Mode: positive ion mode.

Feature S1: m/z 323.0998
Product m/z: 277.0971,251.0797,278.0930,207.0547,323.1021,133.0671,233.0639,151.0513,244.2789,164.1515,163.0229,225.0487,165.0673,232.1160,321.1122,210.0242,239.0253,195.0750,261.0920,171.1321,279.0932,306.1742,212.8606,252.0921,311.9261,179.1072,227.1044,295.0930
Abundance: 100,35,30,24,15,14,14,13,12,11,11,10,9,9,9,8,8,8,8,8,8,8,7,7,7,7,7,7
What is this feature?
Ion formula probably C11H20N2O7P+. This scan alone may not settle the call. RT = 1.8 min

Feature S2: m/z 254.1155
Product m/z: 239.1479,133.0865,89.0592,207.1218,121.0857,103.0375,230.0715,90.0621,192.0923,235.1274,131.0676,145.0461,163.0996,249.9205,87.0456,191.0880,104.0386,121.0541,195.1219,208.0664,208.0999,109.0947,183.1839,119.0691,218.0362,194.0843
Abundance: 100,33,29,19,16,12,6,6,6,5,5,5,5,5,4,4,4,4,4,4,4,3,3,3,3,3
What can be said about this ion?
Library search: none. No formula scored well. Low-mass fragments fit 133.0865 C6H13O3+, 121.0857 C5H13O3+, 89.0592 C4H9O2+. Possible markers: 133.0865 (polyethylene glycol unit), 89.0592 (polyethylene glycol unit). RT = 1.8 min

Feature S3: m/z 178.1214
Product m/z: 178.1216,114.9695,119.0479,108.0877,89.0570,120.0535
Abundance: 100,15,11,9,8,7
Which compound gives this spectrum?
Composition C11H16NO+; not identified further. This scan alone may not settle the call. RT = 1.8 min

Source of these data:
Organism or sample type: Homo sapiens
MS platform: maXis
Study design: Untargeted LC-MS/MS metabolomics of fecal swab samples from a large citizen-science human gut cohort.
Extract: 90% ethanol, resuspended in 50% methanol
Material: feces
Clinical group: healthy
Study: AmericanGut3K dataset
Keywords: Fecal
Repository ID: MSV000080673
